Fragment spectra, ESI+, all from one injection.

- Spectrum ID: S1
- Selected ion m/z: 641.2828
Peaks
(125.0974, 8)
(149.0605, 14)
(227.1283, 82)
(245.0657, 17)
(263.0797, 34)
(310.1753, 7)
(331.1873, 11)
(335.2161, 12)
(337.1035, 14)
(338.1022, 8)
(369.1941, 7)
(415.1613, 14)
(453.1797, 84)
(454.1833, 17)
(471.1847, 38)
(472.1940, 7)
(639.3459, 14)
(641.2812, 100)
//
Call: By mass alone: 125.0974 C8H13O+. Eluted at 5.9 min.

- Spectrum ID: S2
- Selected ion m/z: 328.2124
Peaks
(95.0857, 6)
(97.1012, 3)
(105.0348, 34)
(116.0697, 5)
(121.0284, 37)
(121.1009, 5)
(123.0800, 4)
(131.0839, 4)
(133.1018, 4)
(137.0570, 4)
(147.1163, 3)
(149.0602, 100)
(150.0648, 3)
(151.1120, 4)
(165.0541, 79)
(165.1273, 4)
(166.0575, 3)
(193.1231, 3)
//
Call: C17H30NO5+; most likely C17H26O5 as [M+NH4]+. No structure assigned. Confidence 0.76. Eluted at 5.2 min.
Fragment ions: m/z 95.0857 C7H11+ | m/z 105.0348 C7H5O+ | m/z 121.0284 C7H5O2+ | m/z 121.1009 C9H13+ | m/z 149.0602 C9H9O2+ loss of C8H21NO3 | m/z 165.0541 C9H9O3+ loss of C8H21NO2

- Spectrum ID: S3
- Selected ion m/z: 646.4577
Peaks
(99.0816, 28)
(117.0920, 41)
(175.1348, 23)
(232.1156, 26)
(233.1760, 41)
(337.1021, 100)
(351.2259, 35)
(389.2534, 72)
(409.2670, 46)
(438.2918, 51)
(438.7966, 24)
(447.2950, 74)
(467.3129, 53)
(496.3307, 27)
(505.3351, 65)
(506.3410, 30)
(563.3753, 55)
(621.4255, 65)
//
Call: By mass alone: 117.0920 C6H13O2+, 99.0816 C6H11O+. Eluted at 10.9 min.

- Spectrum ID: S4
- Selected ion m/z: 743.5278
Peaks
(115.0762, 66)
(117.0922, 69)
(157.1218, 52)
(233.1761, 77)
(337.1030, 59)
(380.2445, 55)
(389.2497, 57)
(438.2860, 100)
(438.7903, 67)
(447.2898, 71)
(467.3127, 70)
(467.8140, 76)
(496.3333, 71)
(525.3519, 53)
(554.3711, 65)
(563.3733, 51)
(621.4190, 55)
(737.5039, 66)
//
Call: By mass alone: 117.0922 C6H13O2+, 115.0762 C6H11O2+. Eluted at 10.0 min.

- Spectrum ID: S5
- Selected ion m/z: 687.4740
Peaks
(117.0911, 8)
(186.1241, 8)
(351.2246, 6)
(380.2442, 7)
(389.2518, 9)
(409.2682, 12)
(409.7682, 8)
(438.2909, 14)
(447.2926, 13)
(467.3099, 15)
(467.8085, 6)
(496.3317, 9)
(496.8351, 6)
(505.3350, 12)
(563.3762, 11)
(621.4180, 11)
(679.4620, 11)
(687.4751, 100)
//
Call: No annotation. Eluted at 11.5 min.

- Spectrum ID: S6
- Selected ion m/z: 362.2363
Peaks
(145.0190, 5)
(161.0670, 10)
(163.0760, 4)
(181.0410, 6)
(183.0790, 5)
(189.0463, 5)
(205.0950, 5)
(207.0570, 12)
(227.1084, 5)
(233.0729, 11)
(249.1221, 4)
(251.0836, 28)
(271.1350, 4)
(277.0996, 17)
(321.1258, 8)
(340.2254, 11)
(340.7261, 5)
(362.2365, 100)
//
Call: Probably not a sample metabolite as such: calcium adduct ion, CaC17H39N2OCl+. Confidence 0.65. Eluted at 7.5 min.

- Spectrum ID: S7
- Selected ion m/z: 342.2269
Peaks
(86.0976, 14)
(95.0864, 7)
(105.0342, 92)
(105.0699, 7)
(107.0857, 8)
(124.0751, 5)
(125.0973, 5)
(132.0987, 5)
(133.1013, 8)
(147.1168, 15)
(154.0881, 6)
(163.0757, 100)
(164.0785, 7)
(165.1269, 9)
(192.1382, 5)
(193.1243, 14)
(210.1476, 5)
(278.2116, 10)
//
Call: Tentative composition C18H32NO5+. Confidence 0.54. Eluted at 5.8 min.
Fragment ions: m/z 86.0976 C5H12N+ | m/z 95.0864 C7H11+ | m/z 105.0342 C7H5O+ | m/z 105.0699 C8H9+ | m/z 107.0857 C8H11+ | m/z 124.0751 C7H10NO+ | m/z 125.0973 C8H13O+ | m/z 133.1013 C10H13+ | m/z 147.1168 C11H15+ loss of C7H17NO5 | m/z 163.0757 C10H11O2+ loss of C8H21NO3 | m/z 165.1269 C11H17O+ loss of C7H15NO4 | m/z 192.1382 C12H18NO+ loss of C6H14O4 | m/z 278.2116 C17H28NO2+ loss of CH2O2 + H2O

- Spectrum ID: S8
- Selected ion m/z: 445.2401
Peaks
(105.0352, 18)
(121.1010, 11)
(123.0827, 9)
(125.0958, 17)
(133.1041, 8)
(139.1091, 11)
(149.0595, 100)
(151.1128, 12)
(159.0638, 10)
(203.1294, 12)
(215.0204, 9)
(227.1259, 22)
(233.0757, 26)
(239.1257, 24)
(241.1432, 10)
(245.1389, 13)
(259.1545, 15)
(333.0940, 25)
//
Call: Tentative composition C20H38NaO9+. Another ion of the same compound would help confirm this. Confidence 0.65. Eluted at 5.0 min.
Fragment ions: m/z 121.1010 C9H13+ | m/z 125.0958 C8H13O+ | m/z 139.1091 C7H16NaO+ | m/z 149.0595 C9H9O2+ | m/z 151.1128 C10H15O+ | m/z 159.0638 C5H12NaO4+ | m/z 203.1294 C10H19O4+ | m/z 227.1259 C10H20NaO4+ | m/z 239.1257 C11H20NaO4+ | m/z 245.1389 C12H21O5+ | m/z 259.1545 C13H23O5+ loss of C7H15NaO4

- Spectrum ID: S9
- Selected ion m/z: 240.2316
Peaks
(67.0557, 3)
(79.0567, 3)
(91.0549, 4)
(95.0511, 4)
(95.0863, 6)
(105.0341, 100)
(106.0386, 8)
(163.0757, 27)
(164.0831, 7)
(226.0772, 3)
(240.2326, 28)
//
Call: Ion formula C15H30NO+; adduct and structure open. This scan alone may not settle the call. Eluted at 5.2 min.

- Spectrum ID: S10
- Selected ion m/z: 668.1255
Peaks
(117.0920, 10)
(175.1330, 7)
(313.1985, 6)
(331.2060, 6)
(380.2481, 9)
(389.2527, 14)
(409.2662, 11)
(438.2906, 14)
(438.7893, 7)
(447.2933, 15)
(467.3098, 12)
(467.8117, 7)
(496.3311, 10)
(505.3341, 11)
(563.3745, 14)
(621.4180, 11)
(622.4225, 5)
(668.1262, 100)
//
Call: By mass alone: 117.0920 C6H13O2+. Eluted at 11.2 min.

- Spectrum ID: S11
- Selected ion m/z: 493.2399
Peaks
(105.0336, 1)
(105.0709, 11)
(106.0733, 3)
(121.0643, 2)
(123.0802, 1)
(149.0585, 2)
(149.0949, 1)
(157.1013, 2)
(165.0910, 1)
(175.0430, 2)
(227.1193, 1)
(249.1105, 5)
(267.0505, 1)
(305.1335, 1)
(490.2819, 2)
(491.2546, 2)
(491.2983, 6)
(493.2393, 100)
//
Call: C24H38NaO9+; most likely C24H38O9 as [M+Na]+. No structure assigned. This scan alone may not settle the call. Confidence 0.73. Eluted at 5.3 min.
Fragment ions: m/z 105.0336 C7H5O+ | m/z 105.0709 C8H9+ | m/z 121.0643 C8H9O+ | m/z 123.0802 C8H11O+ | m/z 149.0585 C7H10NaO2+ | m/z 149.0949 C8H14NaO+ | m/z 157.1013 C12H13+ | m/z 165.0910 C10H13O2+ | m/z 249.1105 C12H18NaO4+ | m/z 267.0505 C12H11O7+ | m/z 493.2393 C24H38NaO9+ precursor

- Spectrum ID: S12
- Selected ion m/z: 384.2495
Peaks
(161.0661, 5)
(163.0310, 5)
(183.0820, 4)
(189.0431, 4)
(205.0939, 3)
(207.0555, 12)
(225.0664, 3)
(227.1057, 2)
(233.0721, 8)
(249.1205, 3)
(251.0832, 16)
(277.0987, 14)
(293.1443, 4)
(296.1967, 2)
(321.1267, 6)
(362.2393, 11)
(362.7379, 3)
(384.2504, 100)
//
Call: Probably not a sample metabolite as such: calcium adduct ion, CaC16H39N3O3Na+. Confidence 0.54. Eluted at 7.4 min.

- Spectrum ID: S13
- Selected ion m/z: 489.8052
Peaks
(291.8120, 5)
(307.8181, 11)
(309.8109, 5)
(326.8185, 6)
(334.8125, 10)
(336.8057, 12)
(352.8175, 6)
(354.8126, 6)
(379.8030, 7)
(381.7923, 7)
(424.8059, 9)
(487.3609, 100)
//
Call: Reads as inorganic or metal-containing ion. Confidence 0.80. Eluted at 10.6 min.

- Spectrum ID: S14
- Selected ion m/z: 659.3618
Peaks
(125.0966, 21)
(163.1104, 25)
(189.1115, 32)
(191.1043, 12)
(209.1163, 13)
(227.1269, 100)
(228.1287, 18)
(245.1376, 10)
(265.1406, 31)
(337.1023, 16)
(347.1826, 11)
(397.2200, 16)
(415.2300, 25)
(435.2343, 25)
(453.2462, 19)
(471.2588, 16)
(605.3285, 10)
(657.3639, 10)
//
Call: Tentative composition C33H55O13+. This scan alone may not settle the call. Confidence 0.70. Eluted at 5.7 min.
Fragment ions: m/z 125.0966 C8H13O+ | m/z 189.1115 C9H17O4+ | m/z 209.1163 C12H17O3+ | m/z 227.1269 C12H19O4+ | m/z 245.1376 C12H21O5+ | m/z 347.1826 C27H23+ | m/z 453.2462 C24H37O8+ | m/z 471.2588 C24H39O9+ loss of C9H16O4

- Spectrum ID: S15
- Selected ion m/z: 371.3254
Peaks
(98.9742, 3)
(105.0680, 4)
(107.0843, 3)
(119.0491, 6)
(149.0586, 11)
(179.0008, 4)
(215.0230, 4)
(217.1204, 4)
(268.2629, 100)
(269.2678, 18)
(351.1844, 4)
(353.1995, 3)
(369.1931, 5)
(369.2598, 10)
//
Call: Ion formula C21H43N2O3+; adduct and structure open. This scan alone may not settle the call. Confidence 0.94. Eluted at 5.9 min.
Fragment ions: m/z 119.0491 C8H7O+ | m/z 268.2629 C17H34NO+ loss of C4H9NO2

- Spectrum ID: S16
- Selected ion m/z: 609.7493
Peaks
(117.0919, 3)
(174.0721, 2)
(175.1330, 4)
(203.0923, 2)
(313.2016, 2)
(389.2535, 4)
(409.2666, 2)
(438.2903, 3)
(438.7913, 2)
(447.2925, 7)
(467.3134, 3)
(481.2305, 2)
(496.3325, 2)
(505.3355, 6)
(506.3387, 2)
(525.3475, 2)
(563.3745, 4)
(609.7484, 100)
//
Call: By mass alone: 117.0919 C6H13O2+. Eluted at 10.4 min.

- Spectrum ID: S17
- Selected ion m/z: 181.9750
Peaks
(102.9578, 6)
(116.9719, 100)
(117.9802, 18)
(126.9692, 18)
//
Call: Reads as inorganic or metal-containing ion. Confidence 0.80. Eluted at 11.1 min.

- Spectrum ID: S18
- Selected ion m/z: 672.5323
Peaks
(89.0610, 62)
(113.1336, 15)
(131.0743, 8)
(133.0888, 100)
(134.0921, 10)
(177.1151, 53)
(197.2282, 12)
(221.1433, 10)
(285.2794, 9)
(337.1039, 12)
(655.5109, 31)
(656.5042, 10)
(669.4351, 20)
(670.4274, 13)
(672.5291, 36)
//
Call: By mass alone: 113.1336 C8H17+, 89.0610 C4H9O2+. Often a marker: 89.0610 (polyethylene glycol unit); isomers are possible. Eluted at 8.1 min.

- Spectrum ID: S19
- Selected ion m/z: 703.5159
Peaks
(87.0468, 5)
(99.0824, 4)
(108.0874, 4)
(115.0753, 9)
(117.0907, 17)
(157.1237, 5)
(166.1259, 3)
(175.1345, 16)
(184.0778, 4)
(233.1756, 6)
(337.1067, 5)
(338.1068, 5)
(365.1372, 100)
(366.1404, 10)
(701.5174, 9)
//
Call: Tentative composition C40H72NaO8+. Another ion of the same compound would help confirm this. Eluted at 9.7 min.

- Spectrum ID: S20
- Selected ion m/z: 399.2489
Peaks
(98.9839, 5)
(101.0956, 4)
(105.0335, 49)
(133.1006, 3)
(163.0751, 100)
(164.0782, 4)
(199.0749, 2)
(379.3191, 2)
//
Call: [M+H]+ of C18H39O7P; best candidate, uncertain: Tri(butoxyethyl)phosphate, CCCCOCCOP(=O)(OCCOCCCC)OCCOCCCC. This scan alone may not settle the call. Confidence 0.66. Eluted at 6.8 min.
Ranked candidates for C18H39O7P [M+H]+: Tri(butoxyethyl)phosphate, CCCCOCCOP(=O)(OCCOCCCC)OCCOCCCC, p=71% | tris[1-(2-methylpropoxy)ethyl] phosphate, CC(C)COC(C)OP(=O)(OC(C)OCC(C)C)OC(C)OCC(C)C, p=3% | tris[2-(2-methylpropoxy)ethyl] phosphate, CC(C)COCCOP(=O)(OCCOCC(C)C)OCCOCC(C)C, p=3% | none of these, p=23%
Fragment ions: m/z 98.9839 H4O4P+ | m/z 105.0335 C7H5O+ | m/z 163.0751 C10H11O2+

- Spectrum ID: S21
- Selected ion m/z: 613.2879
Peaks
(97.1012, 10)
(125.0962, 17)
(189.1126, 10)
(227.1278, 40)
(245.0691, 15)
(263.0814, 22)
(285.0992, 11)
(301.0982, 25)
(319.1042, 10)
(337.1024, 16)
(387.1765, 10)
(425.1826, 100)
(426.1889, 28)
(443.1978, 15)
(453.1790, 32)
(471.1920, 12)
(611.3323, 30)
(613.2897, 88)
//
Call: By mass alone: 97.1012 C7H13+. Eluted at 5.7 min.

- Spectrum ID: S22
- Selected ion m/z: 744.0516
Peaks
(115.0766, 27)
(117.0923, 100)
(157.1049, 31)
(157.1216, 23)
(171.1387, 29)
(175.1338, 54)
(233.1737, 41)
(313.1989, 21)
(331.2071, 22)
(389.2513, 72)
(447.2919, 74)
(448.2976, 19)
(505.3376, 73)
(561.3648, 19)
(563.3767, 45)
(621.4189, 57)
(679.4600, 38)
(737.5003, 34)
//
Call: By mass alone: 117.0923 C6H13O2+, 115.0766 C6H11O2+. Eluted at 9.5 min.

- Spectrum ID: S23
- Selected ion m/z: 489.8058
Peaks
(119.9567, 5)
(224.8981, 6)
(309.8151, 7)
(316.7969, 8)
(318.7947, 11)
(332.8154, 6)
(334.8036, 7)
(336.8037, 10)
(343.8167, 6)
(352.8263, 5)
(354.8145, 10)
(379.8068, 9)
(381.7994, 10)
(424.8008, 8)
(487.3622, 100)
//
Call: Reads as inorganic or metal-containing ion. Confidence 0.80. Eluted at 11.9 min.

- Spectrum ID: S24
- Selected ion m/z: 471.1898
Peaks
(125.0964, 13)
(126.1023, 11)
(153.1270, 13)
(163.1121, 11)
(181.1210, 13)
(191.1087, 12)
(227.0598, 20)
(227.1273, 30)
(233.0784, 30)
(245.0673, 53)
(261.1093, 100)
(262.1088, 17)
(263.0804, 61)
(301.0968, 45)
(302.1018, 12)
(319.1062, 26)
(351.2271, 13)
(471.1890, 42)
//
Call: Ranked ion formulas (unconfirmed): C21H32N2O8P+ (89% of fragment height). Eluted at 4.9 min.

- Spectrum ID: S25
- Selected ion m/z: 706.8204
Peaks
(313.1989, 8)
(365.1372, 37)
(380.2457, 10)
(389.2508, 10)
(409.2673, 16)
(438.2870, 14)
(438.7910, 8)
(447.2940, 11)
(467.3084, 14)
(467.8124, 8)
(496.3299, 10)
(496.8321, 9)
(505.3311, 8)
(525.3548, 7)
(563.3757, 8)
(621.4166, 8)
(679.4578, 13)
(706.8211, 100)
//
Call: Not annotated. Eluted at 11.8 min.

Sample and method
Sample origin: Homo sapiens
Mass spectrometer: maXis
Preparation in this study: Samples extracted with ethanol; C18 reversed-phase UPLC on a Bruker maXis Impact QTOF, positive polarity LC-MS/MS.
Clinical group: healthy late preterm infant
Material: oral cavity swab
Method: C18 RP-UPLC maXis Impact positive mode
Tags: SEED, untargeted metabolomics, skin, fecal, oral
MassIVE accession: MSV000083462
